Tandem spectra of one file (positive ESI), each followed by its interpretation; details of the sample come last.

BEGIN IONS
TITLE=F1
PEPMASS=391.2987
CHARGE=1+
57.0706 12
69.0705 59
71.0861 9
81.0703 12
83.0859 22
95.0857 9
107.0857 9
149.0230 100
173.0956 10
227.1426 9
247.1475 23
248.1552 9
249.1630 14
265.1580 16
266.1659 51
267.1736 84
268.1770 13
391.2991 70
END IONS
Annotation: By mass alone: 107.0857 C8H11+, 95.0857 C7H11+. Formula: undetermined. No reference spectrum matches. RT 62.1 min.

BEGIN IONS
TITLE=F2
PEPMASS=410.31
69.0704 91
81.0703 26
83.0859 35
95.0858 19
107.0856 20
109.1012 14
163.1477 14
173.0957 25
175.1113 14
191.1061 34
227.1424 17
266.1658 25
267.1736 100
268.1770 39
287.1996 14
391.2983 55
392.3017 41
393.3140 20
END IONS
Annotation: By mass alone: 163.1477 C12H19+, 109.1012 C8H13+, 107.0856 C8H11+, 95.0858 C7H11+. Formula: undetermined. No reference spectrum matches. RT 62.2 min.

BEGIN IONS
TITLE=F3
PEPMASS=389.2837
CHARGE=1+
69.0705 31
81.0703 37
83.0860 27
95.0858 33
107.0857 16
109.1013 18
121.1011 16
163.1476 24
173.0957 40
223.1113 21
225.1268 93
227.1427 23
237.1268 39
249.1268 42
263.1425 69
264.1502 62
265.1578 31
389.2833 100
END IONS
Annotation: By mass alone: 163.1476 C12H19+, 109.1013 C8H13+, 107.0857 C8H11+, 95.0858 C7H11+. Formula: undetermined. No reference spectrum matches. RT 61.8 min.

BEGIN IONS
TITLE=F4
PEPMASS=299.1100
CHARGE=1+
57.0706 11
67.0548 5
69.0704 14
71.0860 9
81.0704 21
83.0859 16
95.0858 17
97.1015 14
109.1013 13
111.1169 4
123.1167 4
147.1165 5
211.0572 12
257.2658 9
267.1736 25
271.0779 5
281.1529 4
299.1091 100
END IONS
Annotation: By mass alone: 147.1165 C11H15+, 111.1169 C8H15+, 109.1013 C8H13+, 97.1015 C7H13+, 95.0858 C7H11+. Formula: undetermined. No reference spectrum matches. RT 61.8 min.

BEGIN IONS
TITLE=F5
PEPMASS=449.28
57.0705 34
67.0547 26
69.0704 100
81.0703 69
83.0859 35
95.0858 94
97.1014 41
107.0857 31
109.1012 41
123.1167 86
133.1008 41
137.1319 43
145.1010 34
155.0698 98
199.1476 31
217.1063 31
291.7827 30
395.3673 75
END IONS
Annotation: By mass alone: 155.0698 C8H11O3+, 137.1319 C10H17+, 133.1008 C10H13+, 123.1167 C9H15+, 95.0858 C7H11+. Formula: undetermined. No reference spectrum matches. RT 62.1 min.

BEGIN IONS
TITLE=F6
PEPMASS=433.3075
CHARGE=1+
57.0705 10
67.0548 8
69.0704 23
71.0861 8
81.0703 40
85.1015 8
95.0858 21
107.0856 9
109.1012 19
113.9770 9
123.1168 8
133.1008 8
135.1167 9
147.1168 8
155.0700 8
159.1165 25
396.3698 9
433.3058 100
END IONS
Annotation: By mass alone: 159.1165 C12H15+, 135.1167 C10H15+, 109.1012 C8H13+, 107.0856 C8H11+, 95.0858 C7H11+. Formula: undetermined. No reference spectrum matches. RT 62.1 min.

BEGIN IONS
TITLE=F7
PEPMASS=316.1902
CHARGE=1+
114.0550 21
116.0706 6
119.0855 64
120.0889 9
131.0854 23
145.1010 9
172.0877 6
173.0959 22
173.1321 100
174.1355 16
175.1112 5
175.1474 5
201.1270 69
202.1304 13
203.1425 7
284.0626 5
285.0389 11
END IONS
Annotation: By mass alone: 173.1321 C13H17+, 145.1010 C11H13+, 131.0854 C10H11+, 119.0855 C9H11+, 114.0550 C5H8NO2+. Formula: undetermined. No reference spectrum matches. RT 61.7 min.

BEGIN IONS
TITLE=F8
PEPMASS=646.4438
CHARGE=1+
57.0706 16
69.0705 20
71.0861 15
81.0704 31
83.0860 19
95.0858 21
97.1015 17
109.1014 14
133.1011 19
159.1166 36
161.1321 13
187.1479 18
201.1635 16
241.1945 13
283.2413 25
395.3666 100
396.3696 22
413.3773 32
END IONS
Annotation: By mass alone: 159.1166 C12H15+, 133.1011 C10H13+, 109.1014 C8H13+, 97.1015 C7H13+, 95.0858 C7H11+. Formula: undetermined. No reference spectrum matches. RT 61.8 min.

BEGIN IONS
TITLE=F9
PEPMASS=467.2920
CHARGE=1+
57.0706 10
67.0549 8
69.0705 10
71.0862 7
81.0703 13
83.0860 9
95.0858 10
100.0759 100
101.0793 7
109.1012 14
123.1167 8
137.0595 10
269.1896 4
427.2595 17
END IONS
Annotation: By mass alone: 137.0595 C8H9O2+, 123.1167 C9H15+, 109.1012 C8H13+, 100.0759 C5H10NO+, 95.0858 C7H11+. Formula: undetermined. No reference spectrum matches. RT 61.7 min.

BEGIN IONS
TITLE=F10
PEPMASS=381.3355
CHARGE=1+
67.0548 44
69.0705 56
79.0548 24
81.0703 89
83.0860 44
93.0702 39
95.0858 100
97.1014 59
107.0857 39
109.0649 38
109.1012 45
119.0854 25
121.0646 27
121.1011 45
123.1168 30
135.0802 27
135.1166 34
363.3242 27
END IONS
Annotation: By mass alone: 109.1012 C8H13+, 107.0857 C8H11+, 97.1014 C7H13+, 95.0858 C7H11+, 93.0702 C7H9+. Formula: undetermined. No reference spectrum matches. RT 62.2 min.

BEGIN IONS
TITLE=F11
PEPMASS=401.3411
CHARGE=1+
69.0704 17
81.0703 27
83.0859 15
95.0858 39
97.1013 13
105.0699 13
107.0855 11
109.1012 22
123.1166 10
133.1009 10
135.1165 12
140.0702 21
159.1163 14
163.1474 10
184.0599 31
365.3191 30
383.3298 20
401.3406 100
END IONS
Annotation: By mass alone: 159.1163 C12H15+, 140.0702 C7H10NO2+, 109.1012 C8H13+, 95.0858 C7H11+, 83.0859 C6H11+. Formula: undetermined. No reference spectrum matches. RT 62.0 min.

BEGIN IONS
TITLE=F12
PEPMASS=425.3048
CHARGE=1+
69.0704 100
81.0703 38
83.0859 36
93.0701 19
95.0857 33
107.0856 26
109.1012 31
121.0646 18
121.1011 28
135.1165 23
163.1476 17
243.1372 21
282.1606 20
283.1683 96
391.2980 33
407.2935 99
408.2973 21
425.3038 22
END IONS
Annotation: By mass alone: 135.1165 C10H15+, 109.1012 C8H13+, 107.0856 C8H11+, 95.0857 C7H11+, 93.0701 C7H9+. Formula: undetermined. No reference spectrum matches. RT 62.1 min.

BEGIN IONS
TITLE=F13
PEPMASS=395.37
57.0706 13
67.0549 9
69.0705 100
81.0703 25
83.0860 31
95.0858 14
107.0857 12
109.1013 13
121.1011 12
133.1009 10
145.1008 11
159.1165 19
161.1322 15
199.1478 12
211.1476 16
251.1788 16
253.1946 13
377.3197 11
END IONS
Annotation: By mass alone: 161.1322 C12H17+, 159.1165 C12H15+, 109.1013 C8H13+, 107.0857 C8H11+, 95.0858 C7H11+. Formula: undetermined. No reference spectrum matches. RT 62.0 min.

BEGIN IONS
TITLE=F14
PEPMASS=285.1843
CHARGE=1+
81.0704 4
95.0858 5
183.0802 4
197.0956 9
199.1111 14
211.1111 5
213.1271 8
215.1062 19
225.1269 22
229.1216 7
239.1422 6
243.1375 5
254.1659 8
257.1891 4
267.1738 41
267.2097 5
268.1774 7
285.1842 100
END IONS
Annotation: By mass alone: 95.0858 C7H11+. Formula: undetermined. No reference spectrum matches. RT 61.7 min.

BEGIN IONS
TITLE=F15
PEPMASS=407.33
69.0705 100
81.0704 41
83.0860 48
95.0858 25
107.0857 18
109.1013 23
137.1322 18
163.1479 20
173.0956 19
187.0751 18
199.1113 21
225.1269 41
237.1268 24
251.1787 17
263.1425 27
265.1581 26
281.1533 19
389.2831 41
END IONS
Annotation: By mass alone: 173.0956 C12H13O+, 163.1479 C12H19+, 109.1013 C8H13+, 107.0857 C8H11+, 95.0858 C7H11+. Formula: undetermined. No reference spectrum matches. RT 61.9 min.

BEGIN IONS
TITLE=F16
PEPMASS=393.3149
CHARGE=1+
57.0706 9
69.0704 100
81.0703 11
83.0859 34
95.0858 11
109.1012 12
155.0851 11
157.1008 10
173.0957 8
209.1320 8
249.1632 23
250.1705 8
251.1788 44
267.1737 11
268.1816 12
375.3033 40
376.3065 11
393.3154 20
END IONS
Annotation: By mass alone: 157.1008 C12H13+, 155.0851 C12H11+, 109.1012 C8H13+, 95.0858 C7H11+. Formula: undetermined. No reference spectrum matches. RT 61.7 min.

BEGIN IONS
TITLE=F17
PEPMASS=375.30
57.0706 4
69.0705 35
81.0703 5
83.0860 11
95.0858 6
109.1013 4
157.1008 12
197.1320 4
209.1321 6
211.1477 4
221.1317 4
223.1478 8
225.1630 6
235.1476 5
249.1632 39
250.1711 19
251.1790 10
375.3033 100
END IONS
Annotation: By mass alone: 157.1008 C12H13+, 109.1013 C8H13+, 95.0858 C7H11+. Formula: undetermined. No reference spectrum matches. RT 61.7 min.

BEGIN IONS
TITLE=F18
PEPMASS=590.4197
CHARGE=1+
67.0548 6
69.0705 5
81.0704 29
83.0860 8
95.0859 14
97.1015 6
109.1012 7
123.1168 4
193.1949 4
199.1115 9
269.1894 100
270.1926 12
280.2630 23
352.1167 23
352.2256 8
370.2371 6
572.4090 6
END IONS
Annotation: By mass alone: 109.1012 C8H13+, 95.0859 C7H11+. Formula: undetermined. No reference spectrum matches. RT 61.7 min.

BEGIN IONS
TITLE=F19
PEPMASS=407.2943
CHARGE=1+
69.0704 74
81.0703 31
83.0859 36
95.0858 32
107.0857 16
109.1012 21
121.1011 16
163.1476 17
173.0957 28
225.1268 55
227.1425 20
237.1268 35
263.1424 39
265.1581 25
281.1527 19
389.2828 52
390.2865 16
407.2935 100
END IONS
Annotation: By mass alone: 163.1476 C12H19+, 109.1012 C8H13+, 107.0857 C8H11+, 95.0858 C7H11+. Formula: undetermined. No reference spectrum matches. RT 61.7 min.

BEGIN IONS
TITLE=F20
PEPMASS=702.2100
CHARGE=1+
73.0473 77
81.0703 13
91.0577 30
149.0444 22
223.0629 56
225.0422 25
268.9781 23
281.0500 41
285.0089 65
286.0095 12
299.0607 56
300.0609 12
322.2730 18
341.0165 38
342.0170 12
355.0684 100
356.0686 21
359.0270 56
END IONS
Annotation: By mass alone: 149.0444 C5H9O5+. Formula: undetermined. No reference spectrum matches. RT 62.0 min.

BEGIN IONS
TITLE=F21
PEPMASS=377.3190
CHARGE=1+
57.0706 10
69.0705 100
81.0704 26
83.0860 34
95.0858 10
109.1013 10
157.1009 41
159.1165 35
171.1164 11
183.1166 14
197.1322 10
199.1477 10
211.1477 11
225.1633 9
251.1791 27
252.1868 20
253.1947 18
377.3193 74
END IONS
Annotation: By mass alone: 171.1164 C13H15+, 159.1165 C12H15+, 157.1009 C12H13+, 109.1013 C8H13+, 95.0858 C7H11+. Formula: undetermined. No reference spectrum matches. RT 61.7 min.

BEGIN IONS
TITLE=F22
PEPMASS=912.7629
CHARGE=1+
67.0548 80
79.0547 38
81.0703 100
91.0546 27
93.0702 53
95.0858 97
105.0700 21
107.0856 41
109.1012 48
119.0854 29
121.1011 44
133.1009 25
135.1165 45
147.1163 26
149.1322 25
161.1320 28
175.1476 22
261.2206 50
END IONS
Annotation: By mass alone: 135.1165 C10H15+, 109.1012 C8H13+, 107.0856 C8H11+, 95.0858 C7H11+, 93.0702 C7H9+. Formula: undetermined. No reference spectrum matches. RT 62.1 min.

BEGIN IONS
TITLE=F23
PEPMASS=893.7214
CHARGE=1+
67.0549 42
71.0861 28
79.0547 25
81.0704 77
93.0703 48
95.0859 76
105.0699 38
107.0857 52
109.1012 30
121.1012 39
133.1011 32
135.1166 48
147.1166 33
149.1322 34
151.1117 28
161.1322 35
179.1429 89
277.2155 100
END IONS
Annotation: By mass alone: 161.1322 C12H17+, 149.1322 C11H17+, 135.1166 C10H15+, 107.0857 C8H11+, 105.0699 C8H9+. Formula: undetermined. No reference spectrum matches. RT 61.8 min.

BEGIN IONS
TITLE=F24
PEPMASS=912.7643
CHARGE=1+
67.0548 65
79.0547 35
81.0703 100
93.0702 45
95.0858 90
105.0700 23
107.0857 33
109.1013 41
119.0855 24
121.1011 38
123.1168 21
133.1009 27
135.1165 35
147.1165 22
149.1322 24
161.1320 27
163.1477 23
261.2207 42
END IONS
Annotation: By mass alone: 135.1165 C10H15+, 109.1013 C8H13+, 107.0857 C8H11+, 95.0858 C7H11+, 93.0702 C7H9+. Formula: undetermined. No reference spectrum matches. RT 61.8 min.

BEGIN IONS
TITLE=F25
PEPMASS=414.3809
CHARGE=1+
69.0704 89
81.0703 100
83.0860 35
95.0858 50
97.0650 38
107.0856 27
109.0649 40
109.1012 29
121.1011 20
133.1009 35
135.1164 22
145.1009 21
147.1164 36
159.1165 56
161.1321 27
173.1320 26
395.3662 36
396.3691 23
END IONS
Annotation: By mass alone: 159.1165 C12H15+, 147.1164 C11H15+, 109.0649 C7H9O+, 97.0650 C6H9O+, 95.0858 C7H11+. Formula: undetermined. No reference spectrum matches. RT 62.0 min.

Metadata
Source: Aspergillus wentii
Instrument: Q Exactive
Study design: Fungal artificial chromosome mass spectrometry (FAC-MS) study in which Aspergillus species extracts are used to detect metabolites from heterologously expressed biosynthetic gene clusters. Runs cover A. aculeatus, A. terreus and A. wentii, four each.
Dataset: FAC-MS A terreus
Tags: FAC-MS
Accession: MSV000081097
